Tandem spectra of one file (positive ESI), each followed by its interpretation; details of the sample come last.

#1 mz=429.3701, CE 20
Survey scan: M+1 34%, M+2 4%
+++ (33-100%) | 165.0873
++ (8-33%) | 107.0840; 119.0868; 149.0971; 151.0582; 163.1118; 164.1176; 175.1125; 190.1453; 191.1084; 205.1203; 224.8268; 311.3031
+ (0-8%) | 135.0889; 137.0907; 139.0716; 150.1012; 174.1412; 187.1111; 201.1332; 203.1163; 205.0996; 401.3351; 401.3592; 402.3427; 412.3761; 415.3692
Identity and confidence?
Best ion formula, uncertain: C29H49O2+. Much of the strong signal is not assigned to this ion. tR 189 s.

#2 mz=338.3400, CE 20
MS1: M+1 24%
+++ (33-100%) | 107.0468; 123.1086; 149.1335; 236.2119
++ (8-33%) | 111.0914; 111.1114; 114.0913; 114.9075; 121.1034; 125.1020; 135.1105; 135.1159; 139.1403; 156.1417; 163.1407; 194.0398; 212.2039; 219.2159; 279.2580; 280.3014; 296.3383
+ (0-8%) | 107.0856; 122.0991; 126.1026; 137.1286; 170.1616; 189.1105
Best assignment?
Ion formula C22H44NO+; adduct and structure open. A better scan would help confirm this. Much of the strong signal is not assigned to this ion. tR 200 s.

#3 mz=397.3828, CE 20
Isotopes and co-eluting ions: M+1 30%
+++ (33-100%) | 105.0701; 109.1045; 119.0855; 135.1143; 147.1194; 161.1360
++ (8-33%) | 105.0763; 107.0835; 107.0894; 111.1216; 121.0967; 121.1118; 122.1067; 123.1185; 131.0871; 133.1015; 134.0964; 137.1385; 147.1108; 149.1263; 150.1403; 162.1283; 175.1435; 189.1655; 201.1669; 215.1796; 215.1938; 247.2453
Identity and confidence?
Ion formula C29H49+; adduct and structure open. Possibly formed in the source. Much of the strong signal is not assigned to this ion. tR 204 s.

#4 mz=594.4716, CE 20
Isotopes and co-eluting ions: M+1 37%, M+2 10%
+++ (33-100%) | 397.3830 [C29H49+]; 398.3886
++ (8-33%) | 109.1031; 121.1036; 147.1158 [C11H15+]; 175.1473 [C13H19+]
+ (0-8%) | 135.1141; 135.1206; 161.1254; 161.1378; 177.1561; 189.1636 [C14H21+]; 217.1979; 243.2152; 261.2593 [C19H33+]; 390.8882
Identity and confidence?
Tentatively Daucosterol, CCC(CCC(C)C1CCC2C3CC=C4CC(OC5OC(CO)C(O)C(O)C5O)CCC4(C)C3CCC12C)C(C)C or a related isomer (C35H60O6, [M+NH4]+). Likely class: Steroids and steroid derivatives. (p = 0.54). tR 204 s.
Possible structures for C35H60O6 [M+NH4]+ (probability): Daucosterol, CCC(CCC(C)C1CCC2C3CC=C4CC(OC5OC(CO)C(O)C(O)C5O)CCC4(C)C3CCC12C)C(C)C (0.35) | other (0.65)

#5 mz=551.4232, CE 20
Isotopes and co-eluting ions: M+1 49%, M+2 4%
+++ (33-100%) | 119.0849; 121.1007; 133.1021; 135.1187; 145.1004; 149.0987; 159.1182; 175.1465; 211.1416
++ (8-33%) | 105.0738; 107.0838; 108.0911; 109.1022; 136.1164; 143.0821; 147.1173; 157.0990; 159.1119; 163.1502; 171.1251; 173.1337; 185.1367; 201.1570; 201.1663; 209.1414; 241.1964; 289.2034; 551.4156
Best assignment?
Best ion formula, uncertain: C40H55O+. A better scan would help confirm this. Much of the strong signal is not assigned to this ion. tR 209 s.

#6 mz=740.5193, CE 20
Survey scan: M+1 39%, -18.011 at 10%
+++ (33-100%) | 306.2793 [C20H36NO+]; 337.2749 [C21H37O3+]
++ (8-33%) | 306.2572; 307.2845; 338.2856 [C24H36N+]
+ (0-8%) | 338.2692 [C20H36NO3+]
What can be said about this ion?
[M+H]+ of C41H74NO8P; probably LNAPE 18:2/N-18:2, CCCCCC=CCC=CCCCCCCCC(=O)NCCOP(=O)(O)OCC(O)COC(=O)CCCCCCCC=CCC=CCCCCC or a near isomer. Likely class: Glycerophospholipids. (p = 0.72). tR 210 s.
Possible structures for C41H74NO8P [M+H]+ (probability): LNAPE 18:2/N-18:2, CCCCCC=CCC=CCCCCCCCC(=O)NCCOP(=O)(O)OCC(O)COC(=O)CCCCCCCC=CCC=CCCCCC (0.72) | other (0.28)

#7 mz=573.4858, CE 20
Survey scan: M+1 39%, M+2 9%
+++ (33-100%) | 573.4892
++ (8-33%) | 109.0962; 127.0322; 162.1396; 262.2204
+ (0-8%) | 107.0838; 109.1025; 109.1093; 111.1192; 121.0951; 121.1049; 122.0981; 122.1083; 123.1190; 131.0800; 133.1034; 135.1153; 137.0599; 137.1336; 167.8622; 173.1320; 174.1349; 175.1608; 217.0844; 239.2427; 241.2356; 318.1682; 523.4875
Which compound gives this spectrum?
Best ion formula, uncertain: C37H65O4+. A better scan would help confirm this. tR 219 s.

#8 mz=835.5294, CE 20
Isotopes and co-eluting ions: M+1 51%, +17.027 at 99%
+++ (33-100%) | 575.5026 [C37H67O4+]; 576.5058
++ (8-33%) | 577.5121
Identity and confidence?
A weak lead: PI 34:2, C43H79O13P, [M+H]+. (p = 0.64). tR 222 s.

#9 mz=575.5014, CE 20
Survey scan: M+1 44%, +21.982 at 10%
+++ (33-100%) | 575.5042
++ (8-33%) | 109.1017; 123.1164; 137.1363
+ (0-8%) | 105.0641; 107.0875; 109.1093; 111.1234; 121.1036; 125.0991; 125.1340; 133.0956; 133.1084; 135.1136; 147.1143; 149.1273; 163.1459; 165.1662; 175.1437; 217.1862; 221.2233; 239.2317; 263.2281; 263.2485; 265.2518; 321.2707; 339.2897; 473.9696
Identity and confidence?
Best ion formula, uncertain: C37H67O4+. A better scan would help confirm this. tR 223 s.

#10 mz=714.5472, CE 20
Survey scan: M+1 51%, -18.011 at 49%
+++ (33-100%) | 262.2519 [C18H32N+]
++ (8-33%) | 263.2558; 280.2610 [C18H34NO+]; 516.4767 [C34H62NO2+]; 517.4772; 534.4858 [C34H64NO3+]; 535.4925 [C38H63O+]; 696.5361 [C40H74NO8+ (H2O lost)]; 697.5429
+ (0-8%) | 250.2522 [C17H32N+]; 272.2567 [C16H34NO2+]; 518.4888 [C34H64NO2+]
What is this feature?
A weak lead: HexCer 34:2;O3, C40H75NO9, [M+H]+. (p = 0.53). tR 227 s.

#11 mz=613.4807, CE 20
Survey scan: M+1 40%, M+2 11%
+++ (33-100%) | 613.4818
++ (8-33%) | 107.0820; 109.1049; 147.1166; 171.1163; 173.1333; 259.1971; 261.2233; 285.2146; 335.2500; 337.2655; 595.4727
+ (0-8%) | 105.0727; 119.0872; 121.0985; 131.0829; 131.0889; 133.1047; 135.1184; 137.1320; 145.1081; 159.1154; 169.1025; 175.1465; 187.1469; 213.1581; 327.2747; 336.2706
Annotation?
Ion formula C39H65O5+; adduct and structure open. A better scan would help confirm this. tR 227 s.

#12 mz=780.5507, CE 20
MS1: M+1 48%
+++ (33-100%) | 184.0734 [C5H15NO4P+]
++ (8-33%) | 780.5508 [precursor]
+ (0-8%) | 185.0774
Annotation?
Likely the lipid PC 36:5 (C44H78NO8P, [M+H]+). A better scan would help confirm this. (p = 0.85). tR 229 s.

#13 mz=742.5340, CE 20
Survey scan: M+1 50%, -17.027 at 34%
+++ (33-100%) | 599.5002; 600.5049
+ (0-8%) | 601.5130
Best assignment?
[M+NH4]+ of C41H73O8P; probably CCCCCC=CCC=CCCCCCCCC(=O)OCC(COP(=O)(O)OCC)OC(=O)CCCCCCCC=CCC=CCCCCC or a near isomer. Likely class: Glycerophospholipids. This ion alone may not settle the call. (p = 0.74). tR 235 s.

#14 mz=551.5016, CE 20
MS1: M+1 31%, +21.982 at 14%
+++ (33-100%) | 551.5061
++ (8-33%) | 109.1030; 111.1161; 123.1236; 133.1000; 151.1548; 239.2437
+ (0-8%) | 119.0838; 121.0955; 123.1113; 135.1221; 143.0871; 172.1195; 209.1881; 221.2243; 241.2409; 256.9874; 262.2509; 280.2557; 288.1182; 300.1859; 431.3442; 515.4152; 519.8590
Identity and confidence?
Best ion formula, uncertain: C35H67O4+. A better scan would help confirm this. tR 238 s.

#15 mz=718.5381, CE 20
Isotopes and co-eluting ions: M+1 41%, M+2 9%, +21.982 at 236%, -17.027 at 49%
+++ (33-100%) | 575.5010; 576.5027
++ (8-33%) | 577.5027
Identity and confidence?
Tentatively CCCCCC=CCC=CCCCCCCCCCC(=O)OC(COC(=O)CCCCCCCCCCCCC)COP(=O)(O)OCC or a related isomer (C39H73O8P, [M+NH4]+). Likely class: Glycerophospholipids. This ion alone may not settle the call. (p = 0.51). tR 245 s.

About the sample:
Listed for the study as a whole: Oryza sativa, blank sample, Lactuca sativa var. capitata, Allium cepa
Acquired on: Waters Xevo G2 Q-Tof
Sample metadata: organism: Lindera praecox; tissue: fruit
Title: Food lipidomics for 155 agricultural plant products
